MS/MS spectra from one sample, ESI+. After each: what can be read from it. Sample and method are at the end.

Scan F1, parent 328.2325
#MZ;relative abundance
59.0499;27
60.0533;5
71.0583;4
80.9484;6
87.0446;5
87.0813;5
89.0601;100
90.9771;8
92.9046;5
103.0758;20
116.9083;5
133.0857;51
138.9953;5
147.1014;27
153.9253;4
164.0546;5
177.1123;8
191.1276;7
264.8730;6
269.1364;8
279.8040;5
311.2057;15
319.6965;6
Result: Tentatively COCCOCCOCCOCCOCCOCCOC (C14H30O7, [M+NH4]+). Class: Organooxygen compounds. Confidence 0.58. Retention time: 2.5 min.
Ranked candidates for C14H30O7 [M+NH4]+: COCCOCCOCCOCCOCCOCCOC, p=58%; not listed, p=42%
Assigned peaks: 59.0499 C3H7O+; 87.0446 C4H7O2+; 87.0813 C5H11O+; 89.0601 C4H9O2+; 103.0758 C5H11O2+; 133.0857 C6H13O3+ (loss of C8H21NO4); 147.1014 C7H15O3+ (loss of C7H19NO4); 164.0546 C5H10NO5+ (loss of C9H24O2); 177.1123 C8H17O4+ (loss of C6H17NO3); 311.2057 C14H31O7+ (loss of NH3)

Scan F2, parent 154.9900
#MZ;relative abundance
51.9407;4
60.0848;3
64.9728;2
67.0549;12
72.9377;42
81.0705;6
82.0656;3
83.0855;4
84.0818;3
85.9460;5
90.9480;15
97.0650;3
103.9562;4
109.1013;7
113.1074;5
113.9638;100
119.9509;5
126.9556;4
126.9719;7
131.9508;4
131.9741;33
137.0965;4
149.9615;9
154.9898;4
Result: Reads as inorganic or metal-containing ion. Confidence 0.80. Retention time: 2.6 min.

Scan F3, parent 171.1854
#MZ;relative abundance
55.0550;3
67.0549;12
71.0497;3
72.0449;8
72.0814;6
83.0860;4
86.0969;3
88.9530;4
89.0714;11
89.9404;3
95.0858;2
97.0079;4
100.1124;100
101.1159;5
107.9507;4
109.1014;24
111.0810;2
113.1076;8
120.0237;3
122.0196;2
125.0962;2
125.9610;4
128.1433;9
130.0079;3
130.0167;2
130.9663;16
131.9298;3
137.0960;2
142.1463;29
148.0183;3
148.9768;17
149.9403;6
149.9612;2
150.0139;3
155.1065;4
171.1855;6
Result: Ion C10H23N2+, likely [M+H]+ of C10H22N2; structure open. Confidence 0.85. Retention time: 2.6 min.
Assigned peaks: 67.0549 C5H7+ (loss of C5H16N2); 72.0814 C4H10N+ (loss of C6H13N); 100.1124 C6H14N+ (loss of C4H9N); 113.1076 C6H13N2+ (loss of C4H10); 128.1433 C8H18N+ (loss of C2H5N); 171.1855 precursor

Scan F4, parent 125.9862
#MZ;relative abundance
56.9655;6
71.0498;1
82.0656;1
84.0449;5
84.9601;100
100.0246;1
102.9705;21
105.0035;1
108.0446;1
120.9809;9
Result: Reads as calcium adduct ion (CaC3H4NO2+). Confidence 0.65. Retention time: 2.6 min.

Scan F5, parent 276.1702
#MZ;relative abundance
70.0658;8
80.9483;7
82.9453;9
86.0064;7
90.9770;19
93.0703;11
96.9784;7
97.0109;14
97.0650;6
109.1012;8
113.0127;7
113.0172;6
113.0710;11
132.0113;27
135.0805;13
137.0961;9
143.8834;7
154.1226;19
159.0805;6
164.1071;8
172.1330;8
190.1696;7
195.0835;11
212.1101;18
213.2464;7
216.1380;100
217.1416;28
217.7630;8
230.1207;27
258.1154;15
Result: Best ion formula, uncertain: C15H22N3O2+. Retention time: 2.6 min.

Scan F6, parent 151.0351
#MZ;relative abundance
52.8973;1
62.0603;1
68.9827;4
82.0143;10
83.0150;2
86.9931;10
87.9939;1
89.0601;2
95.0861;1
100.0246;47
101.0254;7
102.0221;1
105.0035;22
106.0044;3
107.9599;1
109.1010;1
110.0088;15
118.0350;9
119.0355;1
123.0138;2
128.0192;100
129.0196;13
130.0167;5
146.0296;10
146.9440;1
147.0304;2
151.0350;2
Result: Reads as magnesium adduct ion (MgC5H7N2O2+). Confidence 0.79. Retention time: 2.7 min.

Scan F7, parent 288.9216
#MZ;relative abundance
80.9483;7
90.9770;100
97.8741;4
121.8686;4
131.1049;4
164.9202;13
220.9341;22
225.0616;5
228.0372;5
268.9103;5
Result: Reads as inorganic or metal-containing ion. Confidence 0.80. Retention time: 2.7 min.

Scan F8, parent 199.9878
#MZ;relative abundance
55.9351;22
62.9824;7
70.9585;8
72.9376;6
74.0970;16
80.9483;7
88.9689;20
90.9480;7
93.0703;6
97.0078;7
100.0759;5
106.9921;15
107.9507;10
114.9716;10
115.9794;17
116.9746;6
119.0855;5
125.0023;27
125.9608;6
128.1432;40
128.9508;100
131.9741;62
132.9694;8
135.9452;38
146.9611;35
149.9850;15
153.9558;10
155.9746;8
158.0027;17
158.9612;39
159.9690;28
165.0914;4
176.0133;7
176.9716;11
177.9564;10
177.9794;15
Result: Reads as inorganic or metal-containing ion. Confidence 0.80. Retention time: 2.7 min.

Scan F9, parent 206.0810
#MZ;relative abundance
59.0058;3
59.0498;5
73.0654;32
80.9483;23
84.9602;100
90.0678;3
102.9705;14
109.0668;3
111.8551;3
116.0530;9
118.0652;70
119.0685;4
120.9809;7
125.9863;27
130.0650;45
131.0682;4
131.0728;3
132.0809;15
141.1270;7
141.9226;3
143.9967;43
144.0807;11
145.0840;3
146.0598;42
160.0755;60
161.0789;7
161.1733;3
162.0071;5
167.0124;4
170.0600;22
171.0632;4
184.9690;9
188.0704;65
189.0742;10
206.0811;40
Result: Likely Indolelactic acid, O=C(O)C(O)Cc1c[nH]c2ccccc12 (C11H11NO3, [M+H]+). Class: Indoles and derivatives. Confidence 0.84. Retention time: 2.7 min.
Ranked candidates for C11H11NO3 [M+H]+: Indolelactic acid, O=C(O)C(O)Cc1c[nH]c2ccccc12, p=84%; 2-hydroxy-3-(1H-indol-5-yl)propanoic acid, O=C(O)C(O)Cc1ccc2[nH]ccc2c1, p=5%; not listed, p=11%
Assigned peaks: 59.0498 C3H7O+ (loss of C8H5NO2); 118.0652 C8H8N+ (loss of C3H4O3); 130.0650 C9H8N+ indolylmethyl (quinolinium); 132.0809 C9H10N+ (loss of C2H2O3); 144.0807 C10H10N+ (loss of CH2O3); 146.0598 C9H8NO+ (loss of C2H4O2); 160.0755 C10H10NO+ (loss of CH2O2); 170.0600 C11H8NO+ (loss of 2 H2O); 188.0704 C11H10NO2+ (loss of H2O); 206.0811 precursor

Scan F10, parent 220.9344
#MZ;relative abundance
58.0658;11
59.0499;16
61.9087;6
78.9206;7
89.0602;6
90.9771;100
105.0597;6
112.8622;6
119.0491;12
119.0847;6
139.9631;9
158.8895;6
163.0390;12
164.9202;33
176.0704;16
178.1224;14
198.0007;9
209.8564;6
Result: Reads as inorganic or metal-containing ion. Confidence 0.80. Retention time: 2.8 min.

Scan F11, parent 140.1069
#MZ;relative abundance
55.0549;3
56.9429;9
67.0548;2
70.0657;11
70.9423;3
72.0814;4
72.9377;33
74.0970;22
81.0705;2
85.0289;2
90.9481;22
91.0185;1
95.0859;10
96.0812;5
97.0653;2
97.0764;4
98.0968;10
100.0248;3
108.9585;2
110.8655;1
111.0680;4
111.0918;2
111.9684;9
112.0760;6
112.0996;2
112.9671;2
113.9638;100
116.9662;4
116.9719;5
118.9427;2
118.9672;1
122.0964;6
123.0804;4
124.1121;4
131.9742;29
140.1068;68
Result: Best ion formula, uncertain: C8H14NO+. This ion alone may not settle the call. Some main peaks are unassigned, so the spectrum may be mixed. Retention time: 2.8 min.

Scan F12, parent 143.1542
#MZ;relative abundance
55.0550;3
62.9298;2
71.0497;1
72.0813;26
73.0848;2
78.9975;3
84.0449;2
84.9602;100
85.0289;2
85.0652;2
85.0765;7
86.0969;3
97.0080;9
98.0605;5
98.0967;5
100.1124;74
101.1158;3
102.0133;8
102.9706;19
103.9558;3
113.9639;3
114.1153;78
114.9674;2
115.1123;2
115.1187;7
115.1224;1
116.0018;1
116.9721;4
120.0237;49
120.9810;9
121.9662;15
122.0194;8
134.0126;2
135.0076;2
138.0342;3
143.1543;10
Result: Ion C8H19N2+, likely [M+H]+ of C8H18N2; structure open. Some main peaks are unassigned, so the spectrum may be mixed. Retention time: 2.8 min.

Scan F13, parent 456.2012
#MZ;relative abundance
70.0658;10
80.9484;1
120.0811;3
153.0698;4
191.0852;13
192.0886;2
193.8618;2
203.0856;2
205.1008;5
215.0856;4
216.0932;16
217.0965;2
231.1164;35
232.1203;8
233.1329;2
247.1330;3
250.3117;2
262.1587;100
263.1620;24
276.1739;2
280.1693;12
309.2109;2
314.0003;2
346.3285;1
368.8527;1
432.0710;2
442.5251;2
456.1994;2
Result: [M+H]+ of C25H29NO7; a weak lead is CNCCC=C1c2ccccc2CC(OC2OC(C(=O)O)C(O)C(O)C2O)c2ccccc21 or something close to it. Class: Organooxygen compounds. Confidence 0.68. Retention time: 2.8 min.
Ranked candidates for C25H29NO7 [M+H]+: CNCCC=C1c2ccccc2CC(OC2OC(C(=O)O)C(O)C(O)C2O)c2ccccc21, p=68%; CN(CCC=C1c2ccccc2CC(O)c2ccccc21)C1OC(C(=O)O)C(O)C(O)C1O, p=14%; not listed, p=18%
Assigned peaks: 70.0658 C4H8N+; 191.0852 C15H11+; 205.1008 C16H13+; 215.0856 C17H11+; 216.0932 C17H12+•; 231.1164 C18H15+; 262.1587 C19H20N+ (loss of C6H10O7); 280.1693 C19H22NO+ (loss of C6H8O6); 456.1994 precursor

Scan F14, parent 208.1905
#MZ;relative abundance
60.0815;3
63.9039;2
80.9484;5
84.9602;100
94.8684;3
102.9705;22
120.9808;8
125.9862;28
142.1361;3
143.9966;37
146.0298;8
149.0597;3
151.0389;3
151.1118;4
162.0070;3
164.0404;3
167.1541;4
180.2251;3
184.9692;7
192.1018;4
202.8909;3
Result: Best ion formula, uncertain: C10H26NO3+. This ion alone may not settle the call. Some main peaks are unassigned, so the spectrum may be mixed. Retention time: 2.8 min.

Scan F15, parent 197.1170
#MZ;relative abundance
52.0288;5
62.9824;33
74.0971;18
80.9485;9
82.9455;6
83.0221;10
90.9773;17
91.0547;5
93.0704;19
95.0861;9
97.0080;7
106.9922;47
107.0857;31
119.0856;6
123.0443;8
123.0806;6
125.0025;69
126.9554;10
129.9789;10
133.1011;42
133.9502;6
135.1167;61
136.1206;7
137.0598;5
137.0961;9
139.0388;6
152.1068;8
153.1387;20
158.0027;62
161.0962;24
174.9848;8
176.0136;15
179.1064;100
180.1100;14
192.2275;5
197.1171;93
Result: Likely Loliolide, CC1(C)CC(O)CC2(C)OC(=O)C=C12 (C11H16O3, [M+H]+). Retention time: 2.8 min.

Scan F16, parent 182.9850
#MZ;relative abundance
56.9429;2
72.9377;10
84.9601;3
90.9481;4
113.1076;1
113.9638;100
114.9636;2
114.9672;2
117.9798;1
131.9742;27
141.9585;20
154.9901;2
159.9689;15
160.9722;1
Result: Reads as inorganic or metal-containing ion. Confidence 0.80. Retention time: 2.8 min.

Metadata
Organism: Homo sapiens
MS platform: Q Exactive
Run details: material: blood plasma
Data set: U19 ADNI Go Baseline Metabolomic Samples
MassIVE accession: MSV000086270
